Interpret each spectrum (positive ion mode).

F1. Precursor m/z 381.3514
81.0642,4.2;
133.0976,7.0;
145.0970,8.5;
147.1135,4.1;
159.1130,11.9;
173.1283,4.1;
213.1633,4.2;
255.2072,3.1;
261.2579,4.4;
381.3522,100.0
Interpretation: The ion is C28H45+. Retention 5.8 min.

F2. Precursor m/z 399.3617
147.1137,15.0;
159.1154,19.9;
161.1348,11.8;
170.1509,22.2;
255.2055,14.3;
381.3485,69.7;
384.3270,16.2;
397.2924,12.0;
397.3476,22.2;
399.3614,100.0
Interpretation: Ion formula probably C28H47O+. Retention 5.8 min.

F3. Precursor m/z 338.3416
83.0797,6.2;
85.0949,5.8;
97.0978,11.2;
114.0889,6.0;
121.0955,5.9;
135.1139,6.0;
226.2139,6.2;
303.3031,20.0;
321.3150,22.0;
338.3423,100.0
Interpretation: The ion is C22H44NO+. This scan alone may not settle the call. Retention 5.9 min.

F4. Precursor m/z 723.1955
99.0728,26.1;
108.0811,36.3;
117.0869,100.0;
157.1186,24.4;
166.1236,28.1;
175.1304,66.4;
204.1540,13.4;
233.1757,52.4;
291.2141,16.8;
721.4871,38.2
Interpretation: By mass alone: 166.1236 C10H16NO+, 108.0811 C7H10N+. Retention 6.0 min.

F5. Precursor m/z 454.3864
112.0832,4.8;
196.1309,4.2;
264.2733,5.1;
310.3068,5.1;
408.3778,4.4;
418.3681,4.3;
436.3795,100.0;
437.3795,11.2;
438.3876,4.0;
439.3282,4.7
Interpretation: Ion formula probably C27H52NO4+. This scan alone may not settle the call. (p = 0.79). Retention 6.1 min.
Annotated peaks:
  196.1309: C11H18NO2+
  310.3068: C20H40NO+ (C7H12O3 lost)
  408.3778: C26H50NO2+ (CH2O2 lost)
  418.3681: C27H48NO2+ (2 H2O lost)
  436.3795: C27H50NO3+ (H2O lost)

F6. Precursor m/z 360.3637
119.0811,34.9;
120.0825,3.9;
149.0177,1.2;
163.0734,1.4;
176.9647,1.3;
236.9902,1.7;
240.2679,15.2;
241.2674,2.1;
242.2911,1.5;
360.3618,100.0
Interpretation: Ion formula probably C25H46N+. This scan alone may not settle the call. Retention 6.0 min.

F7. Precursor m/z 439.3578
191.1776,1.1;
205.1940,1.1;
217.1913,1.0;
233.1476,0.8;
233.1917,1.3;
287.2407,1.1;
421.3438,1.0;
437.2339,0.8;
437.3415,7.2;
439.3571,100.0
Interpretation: Ion formula probably C30H47O2+. Retention 5.8 min.

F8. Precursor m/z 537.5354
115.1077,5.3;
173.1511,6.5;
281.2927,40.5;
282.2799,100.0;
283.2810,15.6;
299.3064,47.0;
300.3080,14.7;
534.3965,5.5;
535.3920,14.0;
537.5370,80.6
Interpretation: [M+H]+ of C34H68N2O2; a weak lead is N-[2-(hexadecanoylamino)ethyl]hexadecanamide, CCCCCCCCCCCCCCCC(=O)NCCNC(=O)CCCCCCCCCCCCCCC or something close to it. Likely class: Fatty Acyls. (p = 0.64). Retention 6.0 min.
Annotated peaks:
  173.1511: C10H21O2+
  281.2927: C18H37N2+
  282.2799: C18H36NO+
  299.3064: C18H39N2O+
  537.5370: C34H69N2O2+ precursor
Possible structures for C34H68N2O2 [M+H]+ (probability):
  N-[2-(hexadecanoylamino)ethyl]hexadecanamide, CCCCCCCCCCCCCCCC(=O)NCCNC(=O)CCCCCCCCCCCCCCC, p=64%
  something else, p=36%

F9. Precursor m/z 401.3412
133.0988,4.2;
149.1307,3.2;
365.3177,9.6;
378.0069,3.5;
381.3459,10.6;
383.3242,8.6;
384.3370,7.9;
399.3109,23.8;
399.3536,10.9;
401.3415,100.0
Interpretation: Ion formula probably C27H45O2+. Retention 5.8 min.

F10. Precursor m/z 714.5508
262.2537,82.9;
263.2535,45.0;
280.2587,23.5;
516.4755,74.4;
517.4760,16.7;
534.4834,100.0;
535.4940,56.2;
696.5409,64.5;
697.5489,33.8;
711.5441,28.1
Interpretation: A weak lead: HexCer 34:2;O3, C40H75NO9, [M+H]+. (p = 0.58). Retention 6.1 min.
Annotated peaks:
  262.2537: C18H32N+
  516.4755: C34H62NO2+ (C6H14O7 lost)
  534.4834: C34H64NO3+ (C6H12O6 lost)
  696.5409: C40H74NO8+ (H2O lost)

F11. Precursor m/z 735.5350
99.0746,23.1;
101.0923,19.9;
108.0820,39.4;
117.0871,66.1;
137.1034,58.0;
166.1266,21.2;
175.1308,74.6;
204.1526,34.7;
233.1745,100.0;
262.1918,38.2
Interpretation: By mass alone: 108.0820 C7H10N+. Retention 6.1 min.

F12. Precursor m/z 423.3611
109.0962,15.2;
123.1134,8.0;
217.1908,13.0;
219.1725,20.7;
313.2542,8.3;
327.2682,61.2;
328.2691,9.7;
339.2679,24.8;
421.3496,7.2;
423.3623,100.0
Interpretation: Ion C30H47O+, likely [M+H]+ of C30H46O; structure open. (p = 0.83). Retention 6.0 min.
Annotated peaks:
  219.1725: C15H23O+
  313.2542: C22H33O+ (C8H14 lost)
  327.2682: C23H35O+ (C7H12 lost)
  339.2679: C24H35O+ (C6H12 lost)
  423.3623: C30H47O+ precursor

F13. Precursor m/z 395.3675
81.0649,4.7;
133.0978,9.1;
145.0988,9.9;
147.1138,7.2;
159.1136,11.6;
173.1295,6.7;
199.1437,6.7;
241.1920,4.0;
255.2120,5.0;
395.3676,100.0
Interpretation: The ion is C29H47+. This scan alone may not settle the call. Retention 6.0 min.

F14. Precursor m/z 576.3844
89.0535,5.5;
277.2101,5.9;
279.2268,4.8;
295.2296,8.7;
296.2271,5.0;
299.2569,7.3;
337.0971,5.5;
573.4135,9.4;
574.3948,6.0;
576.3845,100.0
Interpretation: No annotation. Retention 5.9 min.

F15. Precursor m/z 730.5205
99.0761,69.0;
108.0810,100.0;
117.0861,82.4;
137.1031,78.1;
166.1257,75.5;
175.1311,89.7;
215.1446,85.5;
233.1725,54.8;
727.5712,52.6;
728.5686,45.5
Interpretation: Ion formula probably C41H74NNaO6P+. Another ion of the same compound would help confirm this. Retention 6.0 min.

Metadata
Species: Homo sapiens
MS platform: maXis
Material: skin
Clinical group: healthy
Title: DrugMetabolism
Tags: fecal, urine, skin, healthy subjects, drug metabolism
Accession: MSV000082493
